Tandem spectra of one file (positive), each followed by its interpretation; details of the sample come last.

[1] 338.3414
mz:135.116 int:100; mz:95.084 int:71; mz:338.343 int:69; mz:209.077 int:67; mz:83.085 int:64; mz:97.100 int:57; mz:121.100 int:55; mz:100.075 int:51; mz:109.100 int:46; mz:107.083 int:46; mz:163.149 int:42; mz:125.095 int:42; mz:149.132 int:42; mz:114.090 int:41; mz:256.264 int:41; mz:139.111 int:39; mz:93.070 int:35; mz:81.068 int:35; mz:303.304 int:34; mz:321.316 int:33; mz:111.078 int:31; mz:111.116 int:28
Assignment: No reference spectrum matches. No confident formula. By mass alone: 135.116 C10H15+, 121.100 C9H13+, 111.116 C8H15+, 109.100 C8H13+, 97.100 C7H13+, 95.084 C7H11+, 83.085 C6H11+. tR 414 s.

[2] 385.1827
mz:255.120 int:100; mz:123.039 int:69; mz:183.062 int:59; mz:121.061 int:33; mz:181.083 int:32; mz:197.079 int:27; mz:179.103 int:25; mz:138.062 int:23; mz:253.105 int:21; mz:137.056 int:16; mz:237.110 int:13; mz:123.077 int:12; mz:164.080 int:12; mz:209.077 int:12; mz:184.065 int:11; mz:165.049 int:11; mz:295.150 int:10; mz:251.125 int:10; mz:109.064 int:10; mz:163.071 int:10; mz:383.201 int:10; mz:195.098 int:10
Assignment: Ion formula probably C17H30NaO8+. Confidence 0.60. tR 415 s.
Peaks: 109.064 = C7H9O+ | 121.061 = C6H10NaO+ | 137.056 = C6H10NaO2+ | 163.071 = C8H12NaO2+ | 179.103 = C9H16NaO2+ | 183.062 = C7H12NaO4+ | 195.098 = C9H16NaO3+ (loss of C8H14O5) | 197.079 = C10H13O4+ (loss of C7H17NaO4) | 209.077 = C9H14NaO4+ (loss of C8H16O4) | 251.125 = C14H19O4+ (loss of C3H11NaO4) | 255.120 = C13H19O5+ (loss of C4H11NaO3)

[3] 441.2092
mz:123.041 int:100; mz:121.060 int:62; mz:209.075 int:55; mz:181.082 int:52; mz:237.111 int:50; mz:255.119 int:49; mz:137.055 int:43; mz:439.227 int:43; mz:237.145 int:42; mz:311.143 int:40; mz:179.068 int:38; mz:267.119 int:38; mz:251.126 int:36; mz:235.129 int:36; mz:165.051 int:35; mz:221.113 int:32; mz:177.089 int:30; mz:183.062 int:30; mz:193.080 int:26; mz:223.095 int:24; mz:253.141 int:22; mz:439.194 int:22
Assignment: Likely formula C20H34O9 ([M+Na]+, ion C20H34NaO9+). A better scan would help confirm this. Confidence 0.78. tR 416 s.
Peaks: 121.060 = C6H10NaO+ | 137.055 = C6H10NaO2+ | 165.051 = C7H10NaO3+ | 177.089 = C11H13O2+ | 179.068 = C10H11O3+ | 181.082 = C8H14NaO3+ | 183.062 = C7H12NaO4+ | 221.113 = C11H18NaO3+ | 223.095 = C12H15O4+ | 235.129 = C12H20NaO3+ | 237.111 = C13H17O4+ | 251.126 = C14H19O4+ (loss of C6H15NaO5) | 253.141 = C14H21O4+ (loss of C6H13NaO5) | 311.143 = C14H24NaO6+ (loss of C6H10O3)

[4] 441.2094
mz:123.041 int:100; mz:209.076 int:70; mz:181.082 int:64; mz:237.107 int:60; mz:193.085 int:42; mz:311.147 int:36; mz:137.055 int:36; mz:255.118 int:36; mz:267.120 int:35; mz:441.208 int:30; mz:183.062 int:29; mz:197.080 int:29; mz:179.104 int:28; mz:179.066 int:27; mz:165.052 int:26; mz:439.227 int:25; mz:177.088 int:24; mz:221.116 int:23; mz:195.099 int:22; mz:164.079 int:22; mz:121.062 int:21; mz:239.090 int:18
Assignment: Likely formula C20H34O9 ([M+Na]+, ion C20H34NaO9+). A better scan would help confirm this. Confidence 0.81. tR 421 s.
Peaks: 137.055 = C6H10NaO2+ | 177.088 = C9H14NaO2+ | 179.066 = C8H12NaO3+ | 179.104 = C11H15O2+ | 181.082 = C8H14NaO3+ | 183.062 = C7H12NaO4+ | 193.085 = C11H13O3+ | 195.099 = C11H15O3+ | 197.080 = C10H13O4+ | 209.076 = C9H14NaO4+ | 221.116 = C13H17O3+ | 237.107 = C11H18NaO4+ | 239.090 = C12H15O5+ | 255.118 = C11H20NaO5+ (loss of C9H14O4) | 267.120 = C14H19O5+ (loss of C6H15NaO4) | 311.147 = C16H23O6+ (loss of C4H11NaO3) | 441.208 = precursor

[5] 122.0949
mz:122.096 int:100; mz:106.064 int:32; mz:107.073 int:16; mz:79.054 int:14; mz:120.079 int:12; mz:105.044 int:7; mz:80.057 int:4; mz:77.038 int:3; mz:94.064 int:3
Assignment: Likely formula C8H11N ([M+H]+, ion C8H12N+). Confidence 0.89. tR 421 s.
Peaks: 77.038 = C6H5+ (loss of C2H7N) | 79.054 = C6H7+ (loss of C2H5N) | 94.064 = C6H8N+ (loss of C2H4) | 106.064 = C7H8N+ (loss of CH4) | 107.073 = C7H9N+• | 122.096 = precursor
Chance of each structure for C8H11N [M+H]+: 2,4,6-Trimethylpyridine, Cc1cc(C)nc(C)c1 (21%) | 3,5-Xylidine, Cc1cc(C)cc(N)c1 (4%) | 2,3-Xylidine, Cc1cccc(N)c1C (3%) | 2,4-Dimethylaniline, Cc1ccc(N)c(C)c1 (3%) | not listed (69%)

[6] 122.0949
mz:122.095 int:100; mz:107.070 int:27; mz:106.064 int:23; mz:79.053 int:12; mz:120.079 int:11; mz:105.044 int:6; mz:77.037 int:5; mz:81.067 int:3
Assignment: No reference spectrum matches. No confident formula. Mass differences fit C2H7N to 77.037. By mass alone: 107.070 C4H11O3+, 106.064 C7H8N+, 79.053 C6H7+. tR 423 s.

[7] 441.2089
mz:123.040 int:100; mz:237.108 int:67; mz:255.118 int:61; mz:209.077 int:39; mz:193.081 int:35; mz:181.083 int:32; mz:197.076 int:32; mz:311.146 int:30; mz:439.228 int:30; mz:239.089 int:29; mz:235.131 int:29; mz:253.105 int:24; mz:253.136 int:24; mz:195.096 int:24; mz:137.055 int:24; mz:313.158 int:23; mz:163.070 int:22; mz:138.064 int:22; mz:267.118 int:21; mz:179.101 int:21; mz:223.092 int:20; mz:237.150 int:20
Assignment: Likely formula C20H34O9 ([M+Na]+, ion C20H34NaO9+). A better scan would help confirm this. Confidence 0.78. tR 425 s.
Peaks: 137.055 = C6H10NaO2+ | 163.070 = C8H12NaO2+ | 181.083 = C8H14NaO3+ | 193.081 = C9H14NaO3+ | 195.096 = C9H16NaO3+ | 197.076 = C8H14NaO4+ | 209.077 = C9H14NaO4+ | 223.092 = C10H16NaO4+ | 235.131 = C14H19O3+ | 237.108 = C11H18NaO4+ | 239.089 = C12H15O5+ | 253.105 = C13H17O5+ (loss of C7H17NaO4) | 255.118 = C11H20NaO5+ (loss of C9H14O4) | 267.118 = C12H20NaO5+ (loss of C8H14O4) | 311.146 = C16H23O6+ (loss of C4H11NaO3) | 313.158 = C14H26NaO6+ (loss of C6H8O3)

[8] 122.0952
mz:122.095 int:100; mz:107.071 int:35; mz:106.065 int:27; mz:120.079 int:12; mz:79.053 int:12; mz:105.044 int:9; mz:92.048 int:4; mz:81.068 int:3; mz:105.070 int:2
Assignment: Likely formula C8H11N ([M+H]+, ion C8H12N+). Confidence 0.88. tR 426 s.
Peaks: 79.053 = C6H7+ (loss of C2H5N) | 92.048 = C6H6N+ (loss of C2H6) | 105.070 = C8H9+ (loss of NH3) | 106.065 = C7H8N+ (loss of CH4) | 107.071 = C7H9N+• | 122.095 = precursor
Chance of each structure for C8H11N [M+H]+: 2,4,6-Trimethylpyridine, Cc1cc(C)nc(C)c1 (21%) | 3,5-Xylidine, Cc1cc(C)cc(N)c1 (4%) | 2,3-Xylidine, Cc1cccc(N)c1C (3%) | 2,4-Dimethylaniline, Cc1ccc(N)c(C)c1 (3%) | not listed (69%)

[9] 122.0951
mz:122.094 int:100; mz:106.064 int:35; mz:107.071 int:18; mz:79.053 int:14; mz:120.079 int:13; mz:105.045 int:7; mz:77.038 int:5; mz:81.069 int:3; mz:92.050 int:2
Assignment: Likely formula C8H11N ([M+H]+, ion C8H12N+). Confidence 0.89. tR 430 s.
Peaks: 77.038 = C6H5+ (loss of C2H7N) | 79.053 = C6H7+ (loss of C2H5N) | 81.069 = C6H9+ (loss of C2H3N) | 106.064 = C7H8N+ (loss of CH4) | 107.071 = C7H9N+• | 122.094 = precursor
Chance of each structure for C8H11N [M+H]+: 2,4,6-Trimethylpyridine, Cc1cc(C)nc(C)c1 (21%) | 3,5-Xylidine, Cc1cc(C)cc(N)c1 (4%) | 2,3-Xylidine, Cc1cccc(N)c1C (3%) | 2,4-Dimethylaniline, Cc1ccc(N)c(C)c1 (3%) | not listed (69%)

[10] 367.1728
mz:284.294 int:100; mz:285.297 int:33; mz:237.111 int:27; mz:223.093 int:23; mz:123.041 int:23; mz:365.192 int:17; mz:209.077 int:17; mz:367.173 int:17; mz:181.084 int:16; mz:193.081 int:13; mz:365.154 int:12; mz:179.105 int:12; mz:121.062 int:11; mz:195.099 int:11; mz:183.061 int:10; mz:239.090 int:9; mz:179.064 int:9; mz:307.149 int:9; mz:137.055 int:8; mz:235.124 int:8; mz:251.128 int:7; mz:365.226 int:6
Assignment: Ion formula probably C19H27O7+. A better scan would help confirm this. Much of the strong signal is not assigned to this ion. tR 431 s.

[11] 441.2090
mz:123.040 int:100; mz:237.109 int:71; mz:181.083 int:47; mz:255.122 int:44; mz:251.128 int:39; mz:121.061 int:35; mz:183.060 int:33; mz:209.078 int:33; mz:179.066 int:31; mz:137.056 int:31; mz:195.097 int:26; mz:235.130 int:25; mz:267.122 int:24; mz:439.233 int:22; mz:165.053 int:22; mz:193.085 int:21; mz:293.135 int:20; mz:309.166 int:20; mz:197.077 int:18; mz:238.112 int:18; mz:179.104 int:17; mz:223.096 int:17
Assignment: Likely formula C20H34O9 ([M+Na]+, ion C20H34NaO9+). A better scan would help confirm this. Confidence 0.81. tR 432 s.
Peaks: 121.061 = C6H10NaO+ | 137.056 = C6H10NaO2+ | 165.053 = C9H9O3+ | 179.066 = C8H12NaO3+ | 179.104 = C11H15O2+ | 181.083 = C8H14NaO3+ | 183.060 = C7H12NaO4+ | 193.085 = C11H13O3+ | 195.097 = C9H16NaO3+ | 197.077 = C8H14NaO4+ | 209.078 = C11H13O4+ | 235.130 = C14H19O3+

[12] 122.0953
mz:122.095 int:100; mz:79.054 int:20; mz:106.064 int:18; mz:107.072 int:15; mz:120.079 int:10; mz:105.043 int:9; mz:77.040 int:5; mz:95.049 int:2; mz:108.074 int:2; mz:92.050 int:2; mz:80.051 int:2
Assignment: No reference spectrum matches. No confident formula. By mass alone: 106.064 C7H8N+, 79.054 C6H7+. tR 432 s.

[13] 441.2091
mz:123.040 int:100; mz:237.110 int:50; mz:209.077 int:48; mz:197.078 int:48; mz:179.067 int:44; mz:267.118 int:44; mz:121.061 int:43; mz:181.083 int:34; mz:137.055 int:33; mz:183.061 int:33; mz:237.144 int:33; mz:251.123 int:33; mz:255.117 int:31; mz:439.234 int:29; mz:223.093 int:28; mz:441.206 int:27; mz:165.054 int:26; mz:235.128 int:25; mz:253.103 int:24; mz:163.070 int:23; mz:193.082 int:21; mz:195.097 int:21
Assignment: Likely formula C20H34O9 ([M+Na]+, ion C20H34NaO9+). A better scan would help confirm this. Confidence 0.81. tR 433 s.
Peaks: 121.061 = C6H10NaO+ | 137.055 = C6H10NaO2+ | 165.054 = C9H9O3+ | 179.067 = C8H12NaO3+ | 181.083 = C10H13O3+ | 183.061 = C7H12NaO4+ | 193.082 = C9H14NaO3+ | 195.097 = C9H16NaO3+ | 197.078 = C10H13O4+ | 209.077 = C9H14NaO4+ | 223.093 = C10H16NaO4+ | 235.128 = C12H20NaO3+ | 237.110 = C13H17O4+ | 237.144 = C12H22NaO3+ | 251.123 = C12H20NaO4+ (loss of C8H14O5) | 253.103 = C11H18NaO5+ (loss of C9H16O4) | 255.117 = C11H20NaO5+ (loss of C9H14O4) | 267.118 = C12H20NaO5+ (loss of C8H14O4) | 441.206 = precursor

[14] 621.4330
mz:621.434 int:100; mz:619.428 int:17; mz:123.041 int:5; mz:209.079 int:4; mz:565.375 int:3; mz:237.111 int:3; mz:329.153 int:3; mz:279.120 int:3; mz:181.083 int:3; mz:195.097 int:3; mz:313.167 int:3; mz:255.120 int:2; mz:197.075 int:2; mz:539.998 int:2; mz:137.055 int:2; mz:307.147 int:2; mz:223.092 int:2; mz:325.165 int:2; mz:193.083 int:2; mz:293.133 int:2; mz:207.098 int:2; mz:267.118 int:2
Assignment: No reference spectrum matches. No confident formula. tR 436 s.

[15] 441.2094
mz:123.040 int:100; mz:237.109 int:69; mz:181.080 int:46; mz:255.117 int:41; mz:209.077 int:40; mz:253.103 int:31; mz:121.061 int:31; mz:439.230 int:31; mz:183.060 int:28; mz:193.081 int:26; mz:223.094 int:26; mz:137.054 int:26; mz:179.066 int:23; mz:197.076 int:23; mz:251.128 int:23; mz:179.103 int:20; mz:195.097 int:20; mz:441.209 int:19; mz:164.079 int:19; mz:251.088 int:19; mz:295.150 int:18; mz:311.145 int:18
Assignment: Likely formula C20H34O9 ([M+Na]+, ion C20H34NaO9+). A better scan would help confirm this. Confidence 0.80. tR 436 s.
Peaks: 121.061 = C6H10NaO+ | 179.066 = C8H12NaO3+ | 179.103 = C9H16NaO2+ | 183.060 = C7H12NaO4+ | 193.081 = C9H14NaO3+ | 195.097 = C9H16NaO3+ | 197.076 = C8H14NaO4+ | 209.077 = C9H14NaO4+ | 223.094 = C12H15O4+ | 237.109 = C13H17O4+ | 253.103 = C11H18NaO5+ (loss of C9H16O4) | 255.117 = C11H20NaO5+ (loss of C9H14O4) | 441.209 = precursor

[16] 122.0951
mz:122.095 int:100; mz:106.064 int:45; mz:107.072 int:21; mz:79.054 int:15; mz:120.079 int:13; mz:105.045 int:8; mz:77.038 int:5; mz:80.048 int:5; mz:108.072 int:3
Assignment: Likely formula C8H11N ([M+H]+, ion C8H12N+). Confidence 0.89. tR 440 s.
Peaks: 77.038 = C6H5+ (loss of C2H7N) | 79.054 = C6H7+ (loss of C2H5N) | 80.048 = C5H6N+ (loss of C3H6) | 106.064 = C7H8N+ (loss of CH4) | 107.072 = C7H9N+• | 122.095 = precursor
Chance of each structure for C8H11N [M+H]+: 2,4,6-Trimethylpyridine, Cc1cc(C)nc(C)c1 (21%) | 3,5-Xylidine, Cc1cc(C)cc(N)c1 (4%) | 2,3-Xylidine, Cc1cccc(N)c1C (3%) | 2,4-Dimethylaniline, Cc1ccc(N)c(C)c1 (3%) | not listed (69%)

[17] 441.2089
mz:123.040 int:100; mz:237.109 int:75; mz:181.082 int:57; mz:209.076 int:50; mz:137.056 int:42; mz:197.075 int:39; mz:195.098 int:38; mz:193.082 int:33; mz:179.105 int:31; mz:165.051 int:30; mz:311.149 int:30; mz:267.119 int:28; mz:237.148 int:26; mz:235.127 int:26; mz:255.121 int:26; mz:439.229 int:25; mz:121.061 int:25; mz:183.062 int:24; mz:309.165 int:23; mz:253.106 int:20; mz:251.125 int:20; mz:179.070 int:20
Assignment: Likely formula C20H34O9 ([M+Na]+, ion C20H34NaO9+). A better scan would help confirm this. Confidence 0.75. tR 442 s.
Peaks: 121.061 = C6H10NaO+ | 137.056 = C6H10NaO2+ | 165.051 = C7H10NaO3+ | 179.105 = C11H15O2+ | 181.082 = C8H14NaO3+ | 183.062 = C9H11O4+ | 193.082 = C9H14NaO3+ | 195.098 = C9H16NaO3+ | 209.076 = C9H14NaO4+ | 235.127 = C12H20NaO3+ | 251.125 = C14H19O4+ (loss of C6H15NaO5) | 253.106 = C13H17O5+ (loss of C7H17NaO4) | 255.121 = C13H19O5+ (loss of C7H15NaO4) | 309.165 = C15H26NaO5+ (loss of C5H8O4)

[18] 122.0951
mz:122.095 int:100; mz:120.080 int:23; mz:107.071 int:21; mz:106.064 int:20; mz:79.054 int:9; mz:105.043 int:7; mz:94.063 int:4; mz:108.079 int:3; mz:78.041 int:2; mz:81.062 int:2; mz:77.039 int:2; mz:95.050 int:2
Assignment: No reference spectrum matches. No confident formula. Mass differences fit C2H4 to 94.063. By mass alone: 120.080 C8H10N+, 108.079 C7H10N+, 106.064 C7H8N+, 94.063 C6H8N+. tR 445 s.

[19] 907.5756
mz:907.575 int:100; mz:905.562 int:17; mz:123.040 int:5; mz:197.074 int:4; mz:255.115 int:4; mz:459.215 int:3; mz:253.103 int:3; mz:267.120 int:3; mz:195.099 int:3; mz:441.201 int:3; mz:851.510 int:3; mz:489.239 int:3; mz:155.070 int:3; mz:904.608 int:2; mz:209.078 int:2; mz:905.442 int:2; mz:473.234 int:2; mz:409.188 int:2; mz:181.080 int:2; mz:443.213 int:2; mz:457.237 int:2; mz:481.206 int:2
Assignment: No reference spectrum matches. No confident formula. Mass differences fit C4H8 to 851.510. By mass alone: 155.070 C8H11O3+. tR 447 s.

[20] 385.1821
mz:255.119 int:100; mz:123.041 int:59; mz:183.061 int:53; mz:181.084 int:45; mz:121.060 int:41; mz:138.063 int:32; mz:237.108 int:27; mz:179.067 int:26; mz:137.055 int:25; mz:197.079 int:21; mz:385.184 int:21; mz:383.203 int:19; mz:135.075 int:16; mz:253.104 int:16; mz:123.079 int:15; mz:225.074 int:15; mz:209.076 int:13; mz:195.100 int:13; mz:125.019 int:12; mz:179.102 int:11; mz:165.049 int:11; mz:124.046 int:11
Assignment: Ion formula probably C17H30NaO8+. Confidence 0.60. tR 449 s.
Peaks: 121.060 = C6H10NaO+ | 125.019 = C4H6NaO3+ | 179.102 = C9H16NaO2+ | 181.084 = C10H13O3+ | 183.061 = C7H12NaO4+ | 195.100 = C11H15O3+ (loss of C6H15NaO5) | 197.079 = C10H13O4+ (loss of C7H17NaO4) | 209.076 = C9H14NaO4+ (loss of C8H16O4) | 237.108 = C11H18NaO4+ (loss of C6H12O4) | 385.184 = precursor

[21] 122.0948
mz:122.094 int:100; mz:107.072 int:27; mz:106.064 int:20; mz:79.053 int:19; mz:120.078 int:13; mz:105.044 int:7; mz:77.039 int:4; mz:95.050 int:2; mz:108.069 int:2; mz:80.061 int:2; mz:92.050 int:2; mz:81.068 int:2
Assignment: Likely formula C8H11N ([M+H]+, ion C8H12N+). Confidence 0.89. tR 449 s.
Peaks: 79.053 = C6H7+ (loss of C2H5N) | 106.064 = C7H8N+ (loss of CH4) | 107.072 = C7H9N+• | 122.094 = precursor
Chance of each structure for C8H11N [M+H]+: 2,4,6-Trimethylpyridine, Cc1cc(C)nc(C)c1 (21%) | 3,5-Xylidine, Cc1cc(C)cc(N)c1 (4%) | 2,3-Xylidine, Cc1cccc(N)c1C (3%) | 2,4-Dimethylaniline, Cc1ccc(N)c(C)c1 (3%) | not listed (69%)

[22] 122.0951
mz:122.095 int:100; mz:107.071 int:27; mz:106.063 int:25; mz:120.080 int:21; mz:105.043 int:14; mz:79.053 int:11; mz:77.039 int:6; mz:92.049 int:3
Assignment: Likely formula C8H11N ([M+H]+, ion C8H12N+). Confidence 0.89. tR 451 s.
Peaks: 79.053 = C6H7+ (loss of C2H5N) | 92.049 = C6H6N+ (loss of C2H6) | 106.063 = C7H8N+ (loss of CH4) | 107.071 = C7H9N+• | 122.095 = precursor
Chance of each structure for C8H11N [M+H]+: 2,4,6-Trimethylpyridine, Cc1cc(C)nc(C)c1 (21%) | 3,5-Xylidine, Cc1cc(C)cc(N)c1 (4%) | 2,3-Xylidine, Cc1cccc(N)c1C (3%) | 2,4-Dimethylaniline, Cc1ccc(N)c(C)c1 (3%) | not listed (69%)

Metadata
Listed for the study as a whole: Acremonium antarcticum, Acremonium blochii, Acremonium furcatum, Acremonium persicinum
MS platform: impact HD
Preparation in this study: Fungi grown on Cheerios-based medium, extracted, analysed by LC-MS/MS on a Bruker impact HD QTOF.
Medium: Cheerios-based medium
Method: LC-MS/MS, Bruker impact HD
Data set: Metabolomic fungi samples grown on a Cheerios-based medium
